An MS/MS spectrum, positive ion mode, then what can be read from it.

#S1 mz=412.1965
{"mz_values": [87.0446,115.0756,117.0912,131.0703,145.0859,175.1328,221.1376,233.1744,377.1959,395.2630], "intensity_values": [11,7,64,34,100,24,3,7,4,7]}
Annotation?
Likely formula C20H26O8 ([M+NH4]+, ion C20H30NO8+). Estimated probability 0.82. tR 7.5 min.
Assigned peaks: 233.1744 C12H25O4+ | 175.1328 C9H19O3+ | 145.0859 C7H13O3+ | 131.0703 C6H11O3+ | 117.0912 C6H13O2+ | 115.0756 C6H11O2+ | 87.0446 C4H7O2+

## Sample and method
Source given for the study: environmental samples
MS platform: Q Exactive
Preparation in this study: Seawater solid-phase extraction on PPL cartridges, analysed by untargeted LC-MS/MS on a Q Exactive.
Extract: PPL solid-phase extraction
Material: coastal sea water DOM
Project: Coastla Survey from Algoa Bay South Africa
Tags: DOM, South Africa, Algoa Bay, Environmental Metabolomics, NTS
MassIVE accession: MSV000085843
